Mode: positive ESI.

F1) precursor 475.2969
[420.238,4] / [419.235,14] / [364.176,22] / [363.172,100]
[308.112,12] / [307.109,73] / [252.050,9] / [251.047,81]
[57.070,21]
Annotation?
Likely formula C28H43O4P ([M+H]+, ion C28H44O4P+). Eluted at 5.1 min.
Candidates for C28H43O4P [M+H]+, with the chance of each: bis(2,4-ditert-butylphenyl) hydrogen phosphate, CC(C)(C)c1ccc(OP(=O)(O)Oc2ccc(C(C)(C)C)cc2C(C)(C)C)c(C(C)(C)C)c1 0.30; bis(2,6-ditert-butylphenyl) hydrogen phosphate, CC(C)(C)c1cccc(C(C)(C)C)c1OP(=O)(O)Oc1c(C(C)(C)C)cccc1C(C)(C)C 0.07; CC(C)(C)CC(C)(C)c1ccc(OP(=O)(O)Oc2ccc(C(C)(C)CC(C)(C)C)cc2)cc1 0.04; bis(3,5-ditert-butylphenyl) hydrogen phosphate, CC(C)(C)c1cc(OP(=O)(O)Oc2cc(C(C)(C)C)cc(C(C)(C)C)c2)cc(C(C)(C)C)c1 0.03; other 0.56
Fragment ions: 419.235 C24H36O4P+ (C4H8 lost); 363.172 C20H28O4P+; 307.109 C16H20O4P+; 251.047 C12H12O4P+; 57.070 C4H9+

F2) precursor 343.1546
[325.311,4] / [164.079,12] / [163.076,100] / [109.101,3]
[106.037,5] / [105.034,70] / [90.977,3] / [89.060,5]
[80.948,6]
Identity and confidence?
Tentatively Di(propylene glycol) dibenzoate, CC(COCC(C)OC(=O)c1ccccc1)OC(=O)c1ccccc1 (C20H22O5, [M+H]+). Eluted at 5.3 min.
Candidates for C20H22O5 [M+H]+, with the chance of each: Di(propylene glycol) dibenzoate, CC(COCC(C)OC(=O)c1ccccc1)OC(=O)c1ccccc1 0.60; 2-(2-benzoyloxypropoxy)propyl benzoate, CC(COC(=O)c1ccccc1)OCC(C)OC(=O)c1ccccc1 0.11; 3-(3-benzoyloxypropoxy)propyl benzoate, O=C(OCCCOCCCOC(=O)c1ccccc1)c1ccccc1 0.10; 2-(1-benzoyloxypropan-2-yloxy)propyl benzoate, CC(COC(=O)c1ccccc1)OC(C)COC(=O)c1ccccc1 0.09; other 0.10
Fragment ions: 163.076 C10H11O2+; 105.034 C7H5O+

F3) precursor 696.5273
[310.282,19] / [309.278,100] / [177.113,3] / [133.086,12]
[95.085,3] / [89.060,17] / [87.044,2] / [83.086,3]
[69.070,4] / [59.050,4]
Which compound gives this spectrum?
[M+NH4]+ of C36H70O11; a weak lead is CCCCCCCCC=CCCCCCCCC(=O)OCCOCCOCCOCCOCCOCCOCCOCCOCCO or something close to it. Eluted at 5.2 min.
Candidates for C36H70O11 [M+NH4]+, with the chance of each: CCCCCCCCC=CCCCCCCCC(=O)OCCOCCOCCOCCOCCOCCOCCOCCOCCO 0.65; other 0.35
Fragment ions: 309.278 C20H37O2+; 133.086 C6H13O3+; 89.060 C4H9O2+; 59.050 C3H7O+

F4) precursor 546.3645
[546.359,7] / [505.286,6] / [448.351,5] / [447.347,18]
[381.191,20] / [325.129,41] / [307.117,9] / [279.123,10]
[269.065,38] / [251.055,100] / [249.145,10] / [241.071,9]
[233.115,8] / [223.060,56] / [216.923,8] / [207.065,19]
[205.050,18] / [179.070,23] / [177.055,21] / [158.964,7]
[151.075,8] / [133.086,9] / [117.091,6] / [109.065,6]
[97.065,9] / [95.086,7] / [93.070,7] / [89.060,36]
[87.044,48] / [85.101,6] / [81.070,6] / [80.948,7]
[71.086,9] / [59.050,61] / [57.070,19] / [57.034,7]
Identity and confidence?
Likely formula C28H48O9 ([M+NH4]+, ion C28H52NO9+). This scan alone may not settle the call. Eluted at 5.2 min.
Fragment ions: 546.359 C28H52NO9+ precursor; 279.123 C15H19O5+; 269.065 C12H13O7+; 251.055 C12H11O6+; 241.071 C11H13O6+; 223.060 C11H11O5+; 207.065 C11H11O4+; 205.050 C11H9O4+; 179.070 C10H11O3+; 177.055 C10H9O3+; 151.075 C9H11O2+; 133.086 C6H13O3+; 117.091 C6H13O2+; 109.065 C7H9O+; 97.065 C6H9O+; 95.086 C7H11+; 93.070 C7H9+; 89.060 C4H9O2+; 87.044 C4H7O2+; 85.101 C6H13+; 81.070 C6H9+; 71.086 C5H11+; 59.050 C3H7O+; 57.070 C4H9+; 57.034 C3H5O+

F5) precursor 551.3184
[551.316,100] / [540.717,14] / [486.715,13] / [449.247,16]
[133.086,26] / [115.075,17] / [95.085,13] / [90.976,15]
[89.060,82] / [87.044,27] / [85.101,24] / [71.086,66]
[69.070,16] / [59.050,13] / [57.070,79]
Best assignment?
Best ion formula, uncertain: C28H48NaO9+. This scan alone may not settle the call. Eluted at 5.2 min.
Fragment ions: 551.316 C28H48NaO9+ precursor; 449.247 C23H38NaO7+; 133.086 C6H13O3+; 115.075 C6H11O2+; 95.085 C7H11+; 89.060 C4H9O2+; 87.044 C4H7O2+; 85.101 C6H13+; 71.086 C5H11+; 69.070 C5H9+; 59.050 C3H7O+; 57.070 C4H9+

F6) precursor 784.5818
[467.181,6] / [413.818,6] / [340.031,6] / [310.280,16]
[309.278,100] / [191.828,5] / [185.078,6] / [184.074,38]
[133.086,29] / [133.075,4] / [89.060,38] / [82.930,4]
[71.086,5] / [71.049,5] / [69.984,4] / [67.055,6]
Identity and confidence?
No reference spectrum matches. No formula scored well. By mass alone: 89.060 C4H9O2+, 71.086 C5H11+, 67.055 C5H7+. Eluted at 5.2 min.

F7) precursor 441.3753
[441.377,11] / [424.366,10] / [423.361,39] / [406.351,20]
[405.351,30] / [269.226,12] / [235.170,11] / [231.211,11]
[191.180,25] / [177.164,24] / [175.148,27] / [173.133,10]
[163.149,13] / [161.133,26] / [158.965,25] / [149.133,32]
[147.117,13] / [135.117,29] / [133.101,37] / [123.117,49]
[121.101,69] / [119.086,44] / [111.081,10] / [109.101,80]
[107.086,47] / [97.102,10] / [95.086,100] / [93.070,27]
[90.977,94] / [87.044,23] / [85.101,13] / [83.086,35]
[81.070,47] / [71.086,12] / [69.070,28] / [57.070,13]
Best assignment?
Likely formula C30H48O2 ([M+H]+, ion C30H49O2+). Class: Prenol lipids. Eluted at 5.2 min.
Candidates for C30H48O2 [M+H]+, with the chance of each: allobetulone, CC1(C)CCC23CCC4(C)C(CCC5C6(C)CCC(=O)C(C)(C)C6CCC54C)C2C1OC3 0.08; Canophyllal, CC1C(=O)CCC2C1(C)CCC1C2(C)CCC2(C)C3CC(C)(C)CCC3(C=O)CCC12C 0.06; other 0.86
Fragment ions: 441.377 C30H49O2+ precursor; 423.361 C30H47O+ (H2O lost); 405.351 C30H45+ (2 H2O lost); 269.226 C20H29+; 235.170 C15H23O2+; 231.211 C17H27+; 191.180 C14H23+; 177.164 C13H21+; 175.148 C13H19+; 173.133 C13H17+; 163.149 C12H19+; 161.133 C12H17+; 149.133 C11H17+; 147.117 C11H15+; 135.117 C10H15+; 133.101 C10H13+; 123.117 C9H15+; 121.101 C9H13+; 119.086 C9H11+; 111.081 C7H11O+; 109.101 C8H13+; 107.086 C8H11+; 97.102 C7H13+; 95.086 C7H11+; 93.070 C7H9+; 87.044 C4H7O2+; 85.101 C6H13+; 83.086 C6H11+; 81.070 C6H9+; 71.086 C5H11+; 69.070 C5H9+; 57.070 C4H9+

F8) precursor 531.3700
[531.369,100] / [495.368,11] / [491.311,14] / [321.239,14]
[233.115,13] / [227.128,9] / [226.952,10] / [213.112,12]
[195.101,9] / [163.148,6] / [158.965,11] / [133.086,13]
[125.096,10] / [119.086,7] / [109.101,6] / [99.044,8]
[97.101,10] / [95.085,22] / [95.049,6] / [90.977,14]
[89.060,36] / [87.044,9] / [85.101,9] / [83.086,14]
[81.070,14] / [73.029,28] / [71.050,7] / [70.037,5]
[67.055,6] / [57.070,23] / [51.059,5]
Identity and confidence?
Likely formula C27H56O7 ([M+K]+, ion C27H56KO7+). This ion alone may not settle the call. Eluted at 5.2 min.
Fragment ions: 531.369 C27H56KO7+ precursor; 227.128 C12H19O4+; 213.112 C11H17O4+; 195.101 C11H15O3+; 163.148 C12H19+; 125.096 C8H13O+; 119.086 C9H11+; 109.101 C8H13+; 99.044 C5H7O2+; 97.101 C7H13+; 95.085 C7H11+; 95.049 C6H7O+; 87.044 C4H7O2+; 85.101 C6H13+; 83.086 C6H11+; 81.070 C6H9+; 73.029 C3H5O2+; 71.050 C4H7O+; 67.055 C5H7+; 57.070 C4H9+

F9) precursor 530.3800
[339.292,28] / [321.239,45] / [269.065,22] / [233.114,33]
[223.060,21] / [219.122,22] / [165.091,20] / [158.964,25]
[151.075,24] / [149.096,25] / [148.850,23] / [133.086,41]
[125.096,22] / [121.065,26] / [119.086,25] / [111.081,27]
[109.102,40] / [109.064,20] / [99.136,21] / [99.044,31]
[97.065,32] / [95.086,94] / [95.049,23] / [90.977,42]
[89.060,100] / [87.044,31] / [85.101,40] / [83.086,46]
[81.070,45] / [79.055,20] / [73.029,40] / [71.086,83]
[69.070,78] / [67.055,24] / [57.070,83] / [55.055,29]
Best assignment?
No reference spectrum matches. Ranked ion formulas (unconfirmed): C27H52N3O7+ (95% of fragment height). By mass alone: 119.086 C9H11+, 109.102 C8H13+, 95.086 C7H11+, 89.060 C4H9O2+, 87.044 C4H7O2+, 85.101 C6H13+, 83.086 C6H11+, 81.070 C6H9+, 79.055 C6H7+, 73.029 C3H5O2+, 71.086 C5H11+, 69.070 C5H9+, 67.055 C5H7+, 57.070 C4H9+, 55.055 C4H7+. Eluted at 5.2 min.

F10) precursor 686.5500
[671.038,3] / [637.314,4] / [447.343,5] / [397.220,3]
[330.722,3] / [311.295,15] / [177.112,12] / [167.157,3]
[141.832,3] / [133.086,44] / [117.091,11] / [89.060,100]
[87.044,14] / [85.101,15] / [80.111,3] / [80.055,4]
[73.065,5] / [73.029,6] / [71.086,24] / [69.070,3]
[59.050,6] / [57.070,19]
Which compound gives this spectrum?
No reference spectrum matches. No formula scored well. By mass alone: 89.060 C4H9O2+, 87.044 C4H7O2+, 85.101 C6H13+, 73.029 C3H5O2+, 71.086 C5H11+, 59.050 C3H7O+, 57.070 C4H9+. Eluted at 5.2 min.

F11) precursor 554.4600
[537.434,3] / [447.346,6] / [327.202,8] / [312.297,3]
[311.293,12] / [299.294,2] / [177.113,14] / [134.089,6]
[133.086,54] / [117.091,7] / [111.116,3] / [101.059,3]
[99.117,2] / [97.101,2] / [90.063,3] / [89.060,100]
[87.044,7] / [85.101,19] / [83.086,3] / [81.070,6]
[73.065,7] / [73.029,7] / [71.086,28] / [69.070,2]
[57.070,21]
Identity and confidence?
[M+NH4]+ of C29H60O8; a weak lead is CCCCCCCCCCCCCCCOCCOCCOCCOCCOCCOCCOCCO or something close to it. Class: Organooxygen compounds. Eluted at 5.2 min.
Candidates for C29H60O8 [M+NH4]+, with the chance of each: CCCCCCCCCCCCCCCOCCOCCOCCOCCOCCOCCOCCO 0.38; other 0.62
Fragment ions: 327.202 C14H31O8+; 117.091 C6H13O2+; 87.044 C4H7O2+; 85.101 C6H13+; 81.070 C6H9+; 73.065 C4H9O+; 73.029 C3H5O2+; 71.086 C5H11+; 57.070 C4H9+

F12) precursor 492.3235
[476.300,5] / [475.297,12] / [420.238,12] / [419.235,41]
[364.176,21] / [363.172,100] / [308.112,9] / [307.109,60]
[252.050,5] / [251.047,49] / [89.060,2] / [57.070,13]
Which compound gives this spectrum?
Tentatively bis(2,4-ditert-butylphenyl) hydrogen phosphate, CC(C)(C)c1ccc(OP(=O)(O)Oc2ccc(C(C)(C)C)cc2C(C)(C)C)c(C(C)(C)C)c1 (C28H43O4P, [M+NH4]+). Eluted at 5.1 min.
Candidates for C28H43O4P [M+NH4]+, with the chance of each: bis(2,4-ditert-butylphenyl) hydrogen phosphate, CC(C)(C)c1ccc(OP(=O)(O)Oc2ccc(C(C)(C)C)cc2C(C)(C)C)c(C(C)(C)C)c1 0.64; bis(2,6-ditert-butylphenyl) hydrogen phosphate, CC(C)(C)c1cccc(C(C)(C)C)c1OP(=O)(O)Oc1c(C(C)(C)C)cccc1C(C)(C)C 0.04; bis(3,5-ditert-butylphenyl) hydrogen phosphate, CC(C)(C)c1cc(OP(=O)(O)Oc2cc(C(C)(C)C)cc(C(C)(C)C)c2)cc(C(C)(C)C)c1 0.03; other 0.29
Fragment ions: 475.297 C28H44O4P+ (NH3 lost); 419.235 C24H36O4P+ (C4H11N lost); 363.172 C20H28O4P+; 307.109 C16H20O4P+; 251.047 C12H12O4P+; 57.070 C4H9+

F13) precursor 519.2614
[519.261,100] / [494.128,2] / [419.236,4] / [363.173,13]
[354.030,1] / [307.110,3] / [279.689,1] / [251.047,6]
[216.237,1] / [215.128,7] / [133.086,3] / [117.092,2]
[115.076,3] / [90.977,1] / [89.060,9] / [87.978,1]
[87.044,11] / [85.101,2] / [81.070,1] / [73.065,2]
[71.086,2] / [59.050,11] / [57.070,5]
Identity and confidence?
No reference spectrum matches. Ranked ion formulas (unconfirmed): C25H45O7P2+ (88% of fragment height). By mass alone: 89.060 C4H9O2+, 87.044 C4H7O2+, 85.101 C6H13+, 71.086 C5H11+, 59.050 C3H7O+, 57.070 C4H9+. Eluted at 5.2 min.

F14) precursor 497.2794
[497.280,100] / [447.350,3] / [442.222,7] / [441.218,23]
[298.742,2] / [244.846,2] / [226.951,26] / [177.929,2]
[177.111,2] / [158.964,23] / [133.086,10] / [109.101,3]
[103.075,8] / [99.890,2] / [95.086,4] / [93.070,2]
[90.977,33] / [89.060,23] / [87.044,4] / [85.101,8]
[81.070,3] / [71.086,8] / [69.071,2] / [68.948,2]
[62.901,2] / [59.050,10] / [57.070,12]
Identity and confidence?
Ion formula C28H43NaO4P+; adduct and structure open. This ion alone may not settle the call. Eluted at 5.2 min.

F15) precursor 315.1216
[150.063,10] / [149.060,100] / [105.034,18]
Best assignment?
[M+H]+ of C18H18O5, probably Diethylene glycol dibenzoate, O=C(OCCOCCOC(=O)c1ccccc1)c1ccccc1. Eluted at 5.3 min.
Candidates for C18H18O5 [M+H]+, with the chance of each: Diethylene glycol dibenzoate, O=C(OCCOCCOC(=O)c1ccccc1)c1ccccc1 0.84; other 0.16
Fragment ions: 149.060 C9H9O2+ (*CCOC(=O)c1ccccc1); 105.034 C7H5O+ benzoyl

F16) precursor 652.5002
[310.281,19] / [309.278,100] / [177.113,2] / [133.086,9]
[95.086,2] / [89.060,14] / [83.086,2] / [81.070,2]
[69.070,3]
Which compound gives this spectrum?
[M+NH4]+ of C34H66O10; a weak lead is CCCCCCCCC=CCCCCCCCC(=O)OCCOCCOCCOCCOCCOCCOCCOCCO or something close to it. Class: Fatty Acyls. Eluted at 5.2 min.
Candidates for C34H66O10 [M+NH4]+, with the chance of each: CCCCCCCCC=CCCCCCCCC(=O)OCCOCCOCCOCCOCCOCCOCCOCCO 0.59; other 0.41
Fragment ions: 309.278 C20H37O2+

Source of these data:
Species: Homo sapiens
Mass spectrometer: Q Exactive
Sample metadata: material: oral cavity swab; method: C18 reverse phase, positive ESI, Q Exactive; extract: ethanol-water (9:1); time: day 3
Tags: SEED, untargeted metabolomics, fecal
